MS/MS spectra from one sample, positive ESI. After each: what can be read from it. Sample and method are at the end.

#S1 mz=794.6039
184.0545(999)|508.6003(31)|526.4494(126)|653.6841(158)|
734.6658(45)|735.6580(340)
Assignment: Best ion formula, uncertain: C46H85NO7P+. A better scan would help confirm this. Some main peaks are unassigned, so the spectrum may be mixed. Eluted at 57.6 min.

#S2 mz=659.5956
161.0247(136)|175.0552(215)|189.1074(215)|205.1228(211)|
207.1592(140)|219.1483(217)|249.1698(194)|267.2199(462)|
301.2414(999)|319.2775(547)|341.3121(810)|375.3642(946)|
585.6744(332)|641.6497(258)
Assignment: Best ion formula, uncertain: C43H79O4+. Some main peaks are unassigned, so the spectrum may be mixed. Eluted at 56.4 min.

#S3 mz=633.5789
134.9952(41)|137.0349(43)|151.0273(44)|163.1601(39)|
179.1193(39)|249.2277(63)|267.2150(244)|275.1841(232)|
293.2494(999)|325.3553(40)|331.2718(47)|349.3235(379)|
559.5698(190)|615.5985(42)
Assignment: Best ion formula, uncertain: C41H77O4+. A better scan would help confirm this. Eluted at 55.7 min.

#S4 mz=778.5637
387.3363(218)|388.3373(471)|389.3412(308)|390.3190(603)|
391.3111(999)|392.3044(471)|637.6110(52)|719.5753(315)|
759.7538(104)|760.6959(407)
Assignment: Ion formula C45H79NO7P+; adduct and structure open. What was isolated is the M+2 isotope of that ion. Eluted at 56.0 min.

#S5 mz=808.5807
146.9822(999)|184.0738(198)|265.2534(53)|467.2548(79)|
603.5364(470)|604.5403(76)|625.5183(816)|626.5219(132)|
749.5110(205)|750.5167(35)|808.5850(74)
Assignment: Ion formula C44H84NNaO8P+; adduct and structure open. Class: Glycerophospholipids. Eluted at 55.6 min.
Peak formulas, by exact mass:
808.5850: C44H84NNaO8P+ precursor
749.5110: C41H75NaO8P+ (C3H9N lost)
603.5364: C39H71O4+
467.2548: C23H41NaO6P+
265.2534: C18H33O+
146.9822: C2H5NaO4P+

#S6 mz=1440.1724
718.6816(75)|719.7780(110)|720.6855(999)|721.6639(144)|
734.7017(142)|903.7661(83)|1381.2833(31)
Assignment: Best ion formula, uncertain: C80H165N2O14P2+. Another ion of the same compound would help confirm this. Some main peaks are unassigned, so the spectrum may be mixed. Eluted at 57.1 min.

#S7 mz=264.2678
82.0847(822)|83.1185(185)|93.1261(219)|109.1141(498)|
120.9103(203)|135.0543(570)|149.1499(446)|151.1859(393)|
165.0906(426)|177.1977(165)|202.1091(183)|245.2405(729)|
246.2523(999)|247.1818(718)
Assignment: Best ion formula, uncertain: C18H34N+. Another ion of the same compound would help confirm this. Some main peaks are unassigned, so the spectrum may be mixed. Eluted at 56.0 min.

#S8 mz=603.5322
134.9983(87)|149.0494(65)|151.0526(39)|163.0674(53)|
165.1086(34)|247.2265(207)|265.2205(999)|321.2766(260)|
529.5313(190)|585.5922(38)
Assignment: Ion formula C39H71O4+; adduct and structure open. A better scan would help confirm this. Some main peaks are unassigned, so the spectrum may be mixed. Eluted at 56.2 min.

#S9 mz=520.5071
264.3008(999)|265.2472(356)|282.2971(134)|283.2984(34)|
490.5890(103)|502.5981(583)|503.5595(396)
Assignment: Ion formula C34H66NO2+; adduct and structure open. A better scan would help confirm this. Some main peaks are unassigned, so the spectrum may be mixed. Eluted at 55.8 min.

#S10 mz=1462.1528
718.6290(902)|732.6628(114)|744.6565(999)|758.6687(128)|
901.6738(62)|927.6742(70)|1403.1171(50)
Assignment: Ion formula C80H164N2NaO14P2+; adduct and structure open. Another ion of the same compound would help confirm this. Some main peaks are unassigned, so the spectrum may be mixed. Eluted at 56.9 min.

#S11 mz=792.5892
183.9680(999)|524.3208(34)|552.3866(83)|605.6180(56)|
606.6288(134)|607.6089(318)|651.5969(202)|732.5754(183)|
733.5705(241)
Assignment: Best ion formula, uncertain: C46H83NO7P+. A better scan would help confirm this. Eluted at 55.7 min.

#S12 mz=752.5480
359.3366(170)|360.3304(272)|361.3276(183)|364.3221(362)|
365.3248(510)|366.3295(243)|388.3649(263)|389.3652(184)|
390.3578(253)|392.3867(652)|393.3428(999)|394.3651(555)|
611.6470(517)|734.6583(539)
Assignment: Best ion formula, uncertain: C43H77NO7P+. What was isolated is the M+2 isotope of that ion. Eluted at 56.6 min.

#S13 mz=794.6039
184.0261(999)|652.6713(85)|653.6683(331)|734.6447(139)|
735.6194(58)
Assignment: Best ion formula, uncertain: C46H85NO7P+. A better scan would help confirm this. Some main peaks are unassigned, so the spectrum may be mixed. Eluted at 56.5 min.

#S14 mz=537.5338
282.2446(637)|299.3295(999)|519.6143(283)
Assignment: Best ion formula, uncertain: C34H69N2O2+. A better scan would help confirm this. Eluted at 57.3 min.

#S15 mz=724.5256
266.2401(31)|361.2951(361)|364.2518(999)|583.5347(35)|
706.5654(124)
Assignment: Tentatively the lipid PE 36:3 (C41H76NO8P, [M+H-H2O]+). Eluted at 55.8 min.

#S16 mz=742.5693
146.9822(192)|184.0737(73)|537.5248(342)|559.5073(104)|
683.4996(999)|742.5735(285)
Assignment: Likely formula C40H82NO7P ([M+Na]+, ion C40H82NNaO7P+). Class: Glycerophospholipids. Eluted at 56.9 min.
Peak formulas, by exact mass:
742.5735: C40H82NNaO7P+ precursor
683.4996: C37H73NaO7P+ (C3H9N lost)
537.5248: C35H69O3+
146.9822: C2H5NaO4P+

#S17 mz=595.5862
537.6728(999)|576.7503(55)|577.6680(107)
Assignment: Reads as inorganic or metal-containing ion. Eluted at 57.4 min.

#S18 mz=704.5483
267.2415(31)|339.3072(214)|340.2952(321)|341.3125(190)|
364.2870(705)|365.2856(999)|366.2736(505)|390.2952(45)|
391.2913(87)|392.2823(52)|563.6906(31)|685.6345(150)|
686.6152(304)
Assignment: Best ion formula, uncertain: C39H77NO7P+. What was isolated is the M+2 isotope of that ion. Eluted at 57.5 min.

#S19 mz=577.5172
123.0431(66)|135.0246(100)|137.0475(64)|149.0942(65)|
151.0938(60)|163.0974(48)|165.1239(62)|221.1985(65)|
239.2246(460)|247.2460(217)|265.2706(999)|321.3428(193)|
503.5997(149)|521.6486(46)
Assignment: Ion formula C37H69O4+; adduct and structure open. A better scan would help confirm this. Some main peaks are unassigned, so the spectrum may be mixed. Eluted at 55.9 min.

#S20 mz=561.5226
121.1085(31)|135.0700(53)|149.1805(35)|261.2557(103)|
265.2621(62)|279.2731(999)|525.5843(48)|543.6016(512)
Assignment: Best ion formula, uncertain: C37H69O3+. A better scan would help confirm this. Some main peaks are unassigned, so the spectrum may be mixed. Eluted at 57.6 min.

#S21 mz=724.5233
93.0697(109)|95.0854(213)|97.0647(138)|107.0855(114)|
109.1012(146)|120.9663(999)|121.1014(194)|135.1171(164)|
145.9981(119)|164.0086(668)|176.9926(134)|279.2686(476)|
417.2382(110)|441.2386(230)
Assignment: Ion formula C39H76NNaO7P+; adduct and structure open. Class: Glycerophospholipids. Eluted at 57.6 min.
Peak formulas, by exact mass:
441.2386: C21H39NaO6P+
417.2382: C19H39NaO6P+
279.2686: C19H35O+
176.9926: C3H7NaO5P+
164.0086: C2H8NNaO4P+
145.9981: C2H6NNaO3P+
135.1171: C10H15+
121.1014: C9H13+
109.1012: C8H13+
107.0855: C8H11+
97.0647: C6H9O+
95.0854: C7H11+
93.0697: C7H9+

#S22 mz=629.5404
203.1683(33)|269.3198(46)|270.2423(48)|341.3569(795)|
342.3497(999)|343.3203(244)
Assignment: Best ion formula, uncertain: C41H71O4+. Eluted at 56.7 min.

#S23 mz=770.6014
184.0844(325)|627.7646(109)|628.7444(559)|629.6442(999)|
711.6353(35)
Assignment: Best ion formula, uncertain: C44H85NO7P+. A better scan would help confirm this. Eluted at 56.6 min.

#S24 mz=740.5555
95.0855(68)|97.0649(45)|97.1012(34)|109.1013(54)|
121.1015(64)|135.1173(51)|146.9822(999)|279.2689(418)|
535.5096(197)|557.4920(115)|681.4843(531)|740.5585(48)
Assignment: Likely formula C40H80NO7P ([M+Na]+, ion C40H80NNaO7P+). Class: Glycerophospholipids. Eluted at 56.6 min.
Peak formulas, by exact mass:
740.5585: C40H80NNaO7P+ precursor
681.4843: C37H71NaO7P+ (C3H9N lost)
535.5096: C35H67O3+
279.2689: C19H35O+
146.9822: C2H5NaO4P+
135.1173: C10H15+
121.1015: C9H13+
109.1013: C8H13+
97.0649: C6H9O+
95.0855: C7H11+

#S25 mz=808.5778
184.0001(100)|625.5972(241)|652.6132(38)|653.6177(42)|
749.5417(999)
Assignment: Best ion formula, uncertain: C44H84NNaO8P+. A better scan would help confirm this. Eluted at 56.7 min.

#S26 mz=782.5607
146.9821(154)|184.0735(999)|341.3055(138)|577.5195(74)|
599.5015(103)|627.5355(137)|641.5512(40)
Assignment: Best ion formula, uncertain: C42H82NNaO8P+. Eluted at 57.3 min.
Peak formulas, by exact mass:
599.5015: C37H68NaO4+
341.3055: C21H41O3+
146.9821: C2H5NaO4P+

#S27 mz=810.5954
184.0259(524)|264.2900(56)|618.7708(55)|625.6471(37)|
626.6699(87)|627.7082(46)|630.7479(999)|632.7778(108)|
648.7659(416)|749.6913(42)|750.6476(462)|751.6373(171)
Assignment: Best ion formula, uncertain: C46H85NO8P+. A better scan would help confirm this. Some main peaks are unassigned, so the spectrum may be mixed. Eluted at 57.1 min.

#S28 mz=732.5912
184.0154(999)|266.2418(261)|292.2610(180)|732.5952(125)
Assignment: Best ion formula, uncertain: C41H83NO7P+. A better scan would help confirm this. Eluted at 55.7 min.
Peak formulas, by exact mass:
732.5952: C41H83NO7P+ precursor
184.0154: C7H7NO3P+

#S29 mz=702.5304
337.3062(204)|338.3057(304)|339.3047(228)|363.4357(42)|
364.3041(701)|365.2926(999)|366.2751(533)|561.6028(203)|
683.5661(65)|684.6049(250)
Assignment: Best ion formula, uncertain: C39H75NO7P+. What was isolated is the M+2 isotope of that ion. Eluted at 55.8 min.

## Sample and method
Organism: Homo sapiens
Mass spectrometer: LTQ Orbitrap Velos
Study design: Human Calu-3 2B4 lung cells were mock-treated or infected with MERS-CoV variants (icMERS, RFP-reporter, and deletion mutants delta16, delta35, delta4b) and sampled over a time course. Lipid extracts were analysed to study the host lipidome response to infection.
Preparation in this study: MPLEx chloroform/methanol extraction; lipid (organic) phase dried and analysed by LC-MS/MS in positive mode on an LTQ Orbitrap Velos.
Treatment: MERS-CoV delta4b mutant infection
Method: lipidomics, positive mode
Material: Calu-3 2B4 cells
Time: 12 hours
Title: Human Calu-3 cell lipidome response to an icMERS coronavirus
